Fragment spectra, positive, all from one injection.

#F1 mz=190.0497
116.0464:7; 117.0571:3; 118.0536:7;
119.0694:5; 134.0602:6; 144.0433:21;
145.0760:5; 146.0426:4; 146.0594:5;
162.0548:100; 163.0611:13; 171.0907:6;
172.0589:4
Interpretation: Likely Kynurenic acid, O=C(O)c1cc(=O)c2ccccc2[nH]1 (C10H7NO3, [M+H]+). Class: Quinolines and derivatives. Retention 1.2 min.
Candidates for C10H7NO3 [M+H]+, with the chance of each: 0.78 Kynurenic acid, O=C(O)c1cc(=O)c2ccccc2[nH]1; 0.05 8-hydroxy-2-quinolinecarboxylic acid, O=C(O)c1ccc2cccc(O)c2n1; 0.17 none of these
Peak assignments: m/z 162.0548 C9H8NO2+ loss of CO; m/z 146.0594 C9H8NO+ loss of CO2; m/z 144.0433 C9H6NO+ loss of CH2O2; m/z 134.0602 C8H8NO+ loss of C2O2

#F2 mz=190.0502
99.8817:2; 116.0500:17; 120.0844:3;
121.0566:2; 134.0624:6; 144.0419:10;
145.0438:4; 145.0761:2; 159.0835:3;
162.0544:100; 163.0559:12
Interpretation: Ion C10H8NO3+, likely [M+H]+ of C10H7NO3; structure open. A better scan would help confirm this. Retention 1.6 min.
Candidates for C10H7NO3 [M+H]+, with the chance of each: 0.23 Kynurenic acid, O=C(O)c1cc(=O)c2ccccc2[nH]1; 0.06 8-hydroxy-2-quinolinecarboxylic acid, O=C(O)c1ccc2cccc(O)c2n1; 0.71 none of these
Peak assignments: m/z 162.0544 C9H8NO2+ loss of CO; m/z 116.0500 C8H6N+ loss of C2H2O3

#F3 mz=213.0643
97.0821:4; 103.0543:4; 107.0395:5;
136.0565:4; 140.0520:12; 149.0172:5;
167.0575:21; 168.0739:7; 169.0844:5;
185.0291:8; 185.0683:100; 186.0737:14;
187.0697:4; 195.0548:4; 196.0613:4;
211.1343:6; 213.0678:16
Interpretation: Tentative composition C12H9N2O2+. A better scan would help confirm this. Retention 2.5 min.

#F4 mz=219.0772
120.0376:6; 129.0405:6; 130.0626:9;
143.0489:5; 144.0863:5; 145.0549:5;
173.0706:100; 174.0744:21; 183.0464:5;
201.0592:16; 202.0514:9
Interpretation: Ion C11H11N2O3+, likely [M+H]+ of C11H10N2O3; structure open. A better scan would help confirm this. Retention 2.6 min.
Candidates for C11H10N2O3 [M+H]+, with the chance of each: 0.34 O=C(O)CCc1nc2ccccc2c(=O)[nH]1; 0.66 none of these
Peak assignments: m/z 173.0706 C10H9N2O+ loss of CH2O2; m/z 143.0489 C10H7O+ loss of CH4N2O2

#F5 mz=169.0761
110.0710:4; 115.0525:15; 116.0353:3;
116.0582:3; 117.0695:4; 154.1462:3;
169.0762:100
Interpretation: Ion formula C11H9N2+; adduct and structure open. A better scan would help confirm this. Retention 2.8 min.

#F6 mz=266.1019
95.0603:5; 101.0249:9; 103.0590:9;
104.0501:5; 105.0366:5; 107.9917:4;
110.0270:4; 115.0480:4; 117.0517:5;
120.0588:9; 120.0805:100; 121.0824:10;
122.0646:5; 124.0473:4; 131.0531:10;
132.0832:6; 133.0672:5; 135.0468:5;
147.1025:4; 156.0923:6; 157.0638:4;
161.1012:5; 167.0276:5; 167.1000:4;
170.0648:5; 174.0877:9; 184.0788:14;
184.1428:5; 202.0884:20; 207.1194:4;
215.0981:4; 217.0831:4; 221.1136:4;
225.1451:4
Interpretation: Ion C13H16NO5+, likely [M+H]+ of C13H15NO5; structure open. Class: Carboxylic acids and derivatives. Retention 2.9 min.
Candidates for C13H15NO5 [M+H]+, with the chance of each: 0.44 N-succinyl-phenylalanine, O=C(O)CCC(=O)NC(Cc1ccccc1)C(=O)O; 0.56 none of these
Peak assignments: m/z 157.0638 C11H9O+; m/z 120.0805 C8H10N+; m/z 107.9917 CH2NO5+; m/z 104.0501 C7H6N+

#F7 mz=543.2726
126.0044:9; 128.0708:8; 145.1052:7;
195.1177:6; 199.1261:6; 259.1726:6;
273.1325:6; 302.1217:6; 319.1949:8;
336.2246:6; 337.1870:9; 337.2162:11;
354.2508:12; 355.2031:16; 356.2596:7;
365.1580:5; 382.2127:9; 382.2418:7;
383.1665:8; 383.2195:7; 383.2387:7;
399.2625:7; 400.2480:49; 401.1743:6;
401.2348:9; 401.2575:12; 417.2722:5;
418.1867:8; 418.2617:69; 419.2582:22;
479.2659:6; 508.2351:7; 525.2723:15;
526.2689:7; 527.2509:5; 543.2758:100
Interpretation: Losses from the precursor: H2O + NH3 to 508.2351. Low-mass fragments fit 128.0708 C6H10NO2+. Retention 3.1 min.

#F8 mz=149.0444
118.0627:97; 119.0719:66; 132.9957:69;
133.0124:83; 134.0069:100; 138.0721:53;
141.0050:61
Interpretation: Ion C5H9O5+, likely [M+H]+ of C5H8O5; structure open. Much of the strong signal is not assigned to this ion. Retention 3.1 min.

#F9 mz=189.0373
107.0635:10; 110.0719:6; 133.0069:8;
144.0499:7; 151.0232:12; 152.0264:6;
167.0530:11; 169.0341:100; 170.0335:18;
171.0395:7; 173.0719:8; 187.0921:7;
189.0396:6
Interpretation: Tentative composition C5H10NaO6+. Another ion of the same compound would help confirm this. Much of the strong signal is not assigned to this ion. Retention 3.1 min.

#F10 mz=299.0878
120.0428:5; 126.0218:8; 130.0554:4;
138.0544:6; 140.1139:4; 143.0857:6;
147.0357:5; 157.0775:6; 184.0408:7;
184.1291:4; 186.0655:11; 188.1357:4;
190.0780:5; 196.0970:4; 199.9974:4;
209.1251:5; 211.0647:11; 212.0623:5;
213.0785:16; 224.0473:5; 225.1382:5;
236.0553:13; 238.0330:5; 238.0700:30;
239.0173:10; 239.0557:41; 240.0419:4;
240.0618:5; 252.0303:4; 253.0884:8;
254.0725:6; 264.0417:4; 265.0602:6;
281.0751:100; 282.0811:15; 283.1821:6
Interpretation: Formula candidates: C12H15N2O7+ (score 0.54, explains 51%). The first would be C12H14N2O7 as [M+H]+. If C12H15N2O7+: fragments: 281.0751 C12H13N2O6+, 239.0557 C11H11O6+, 239.0173 C10H7O7+, 238.0700 C11H12NO5+, 238.0330 C10H8NO6+, 236.0553 C11H10NO5+, 196.0970 C10H14NO3+, 143.0857 C11H11+, 138.0544 C7H8NO2+. Retention 3.2 min.

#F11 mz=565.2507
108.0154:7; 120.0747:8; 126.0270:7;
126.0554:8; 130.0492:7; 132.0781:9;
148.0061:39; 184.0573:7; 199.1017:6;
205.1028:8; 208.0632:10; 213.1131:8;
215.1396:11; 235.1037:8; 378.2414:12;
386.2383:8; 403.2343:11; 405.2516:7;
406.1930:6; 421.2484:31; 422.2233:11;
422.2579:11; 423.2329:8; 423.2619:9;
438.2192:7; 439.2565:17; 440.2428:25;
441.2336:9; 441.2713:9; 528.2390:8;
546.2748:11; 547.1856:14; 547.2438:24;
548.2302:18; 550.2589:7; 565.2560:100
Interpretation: Low-mass fragments fit 130.0492 C5H8NO3+, 126.0554 C6H8NO2+. Retention 3.3 min.

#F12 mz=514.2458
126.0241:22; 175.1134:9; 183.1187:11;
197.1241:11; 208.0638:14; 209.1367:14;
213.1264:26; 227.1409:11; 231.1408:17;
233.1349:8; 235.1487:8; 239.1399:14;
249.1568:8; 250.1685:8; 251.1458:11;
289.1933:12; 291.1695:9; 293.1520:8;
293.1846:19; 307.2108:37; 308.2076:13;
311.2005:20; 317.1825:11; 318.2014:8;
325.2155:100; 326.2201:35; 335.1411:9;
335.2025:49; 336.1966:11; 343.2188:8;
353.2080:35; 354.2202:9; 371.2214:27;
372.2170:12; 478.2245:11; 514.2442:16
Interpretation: Tentative composition C25H40NO8S+. Retention 3.4 min.
Candidates for C25H36O8S [M+NH4]+, with the chance of each: 0.15 CC(CCC(=O)OCCS(=O)(=O)O)C1CCC2C1C(=O)CC1C2C(=O)CC2CC(=O)CCC21C; 0.08 CC(CCC(=O)OCCS(=O)(=O)O)C1CCC2C3C(=O)CC4CC(=O)CCC4C3CC(=O)C12C; 0.77 none of these
Peak assignments: m/z 514.2442 C25H40NO8S+ precursor; m/z 478.2245 C25H36NO6S+ loss of 2 H2O; m/z 353.2080 C23H29O3+; m/z 335.2025 C20H31O2S+; m/z 325.2155 C22H29O2+; m/z 311.2005 C21H27O2+; m/z 308.2076 C14H30NO6+; m/z 307.2108 C15H31O6+; m/z 289.1933 C22H25+; m/z 251.1458 C15H23OS+; m/z 235.1487 C18H19+; m/z 233.1349 C15H21S+; m/z 231.1408 C12H23O2S+; m/z 227.1409 C16H19O+; m/z 213.1264 C15H17O+; m/z 209.1367 C9H21O5+; m/z 208.0638 C7H14NO4S+; m/z 183.1187 C11H19S+; m/z 175.1134 C9H19OS+

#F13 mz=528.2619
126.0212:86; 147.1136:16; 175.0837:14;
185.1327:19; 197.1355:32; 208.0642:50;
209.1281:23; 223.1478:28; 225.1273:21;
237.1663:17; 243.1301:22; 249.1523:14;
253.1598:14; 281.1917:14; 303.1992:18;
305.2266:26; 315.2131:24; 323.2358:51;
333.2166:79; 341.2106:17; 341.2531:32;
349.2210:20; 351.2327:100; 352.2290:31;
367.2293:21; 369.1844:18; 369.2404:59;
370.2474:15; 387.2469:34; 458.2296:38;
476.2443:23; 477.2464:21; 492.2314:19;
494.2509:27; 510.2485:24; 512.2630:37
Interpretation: Tentative composition C26H42NO8S+. Class: Steroids and steroid derivatives. Retention 3.5 min.
Peak assignments: m/z 510.2485 C26H40NO7S+ loss of H2O; m/z 477.2464 C26H37O8+ loss of H5NS; m/z 458.2296 C23H38O7S+•; m/z 370.2474 C24H34O3+•; m/z 369.2404 C24H33O3+; m/z 369.1844 C23H29O2S+; m/z 352.2290 C20H34NO2S+; m/z 349.2210 C17H33O7+; m/z 341.2106 C22H29O3+; m/z 323.2358 C23H31O+; m/z 315.2131 C21H31S+; m/z 303.1992 C16H31O3S+; m/z 281.1917 C17H29OS+; m/z 253.1598 C15H25OS+; m/z 249.1523 C12H25O3S+; m/z 237.1663 C15H25S+; m/z 225.1273 C16H17O+; m/z 223.1478 C17H19+; m/z 208.0642 C7H14NO4S+; m/z 197.1355 C12H21S+; m/z 185.1327 C14H17+; m/z 126.0212 C2H8NO3S+

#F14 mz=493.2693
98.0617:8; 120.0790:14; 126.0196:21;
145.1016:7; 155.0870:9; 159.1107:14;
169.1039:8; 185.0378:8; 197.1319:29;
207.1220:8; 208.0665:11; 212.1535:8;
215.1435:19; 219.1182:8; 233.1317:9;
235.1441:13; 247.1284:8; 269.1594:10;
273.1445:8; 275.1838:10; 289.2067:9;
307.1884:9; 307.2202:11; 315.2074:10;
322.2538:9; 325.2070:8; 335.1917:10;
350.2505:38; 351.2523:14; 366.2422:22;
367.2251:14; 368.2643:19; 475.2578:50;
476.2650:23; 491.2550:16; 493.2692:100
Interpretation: Losses from the precursor: H2O to 475.2578. Low-mass fragments fit 145.1016 C11H13+. Retention 3.5 min.

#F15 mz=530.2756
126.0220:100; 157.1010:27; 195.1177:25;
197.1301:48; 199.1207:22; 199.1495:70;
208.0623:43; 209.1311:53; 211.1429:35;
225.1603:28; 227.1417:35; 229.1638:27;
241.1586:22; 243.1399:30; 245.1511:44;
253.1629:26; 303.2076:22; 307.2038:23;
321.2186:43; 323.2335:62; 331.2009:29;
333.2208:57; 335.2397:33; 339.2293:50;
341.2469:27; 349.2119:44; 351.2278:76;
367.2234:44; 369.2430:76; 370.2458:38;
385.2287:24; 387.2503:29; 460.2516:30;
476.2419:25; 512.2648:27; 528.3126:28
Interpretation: Tentative composition C26H44NO8S+. Class: Steroids and steroid derivatives. Retention 3.6 min.
Peak assignments: m/z 512.2648 C26H42NO7S+ loss of H2O; m/z 387.2503 C24H35O4+; m/z 385.2287 C20H35NO4S+•; m/z 367.2234 C24H31O3+; m/z 341.2469 C23H33O2+; m/z 339.2293 C23H31O2+; m/z 333.2208 C24H29O+; m/z 321.2186 C23H29O+; m/z 303.2076 C23H27+; m/z 245.1511 C16H21O2+; m/z 243.1399 C13H23O2S+; m/z 241.1586 C17H21O+; m/z 227.1417 C16H19O+; m/z 209.1311 C16H17+; m/z 208.0623 C7H14NO4S+; m/z 199.1495 C12H23S+; m/z 157.1010 C12H13+; m/z 126.0220 C2H8NO3S+

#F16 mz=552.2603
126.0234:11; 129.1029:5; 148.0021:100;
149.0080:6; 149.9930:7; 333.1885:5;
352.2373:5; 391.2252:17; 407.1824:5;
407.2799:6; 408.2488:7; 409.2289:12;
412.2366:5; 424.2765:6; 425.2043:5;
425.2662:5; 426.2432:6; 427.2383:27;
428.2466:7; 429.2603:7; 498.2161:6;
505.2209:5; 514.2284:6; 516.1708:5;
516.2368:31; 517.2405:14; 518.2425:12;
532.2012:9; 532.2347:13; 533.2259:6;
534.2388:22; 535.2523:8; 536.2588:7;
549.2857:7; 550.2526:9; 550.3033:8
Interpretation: Tentative composition C26H43NNaO8S+. Class: Steroids and steroid derivatives. Retention 3.6 min.
Peak assignments: m/z 505.2209 C25H38NaO7S+ loss of CH5NO; m/z 428.2466 C22H38NO5S+; m/z 427.2383 C22H37NO5S+•; m/z 412.2366 C18H38NO7S+; m/z 409.2289 C22H35NO4S+•

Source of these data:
Source given for the study: animalia
Instrument: maXis
Preparation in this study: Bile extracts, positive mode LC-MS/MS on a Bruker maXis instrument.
Material: bile
Method: positive mode LC-MS/MS, maXis
Title: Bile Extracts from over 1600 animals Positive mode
Tags: Bile Acids, Animals, Bile Salts
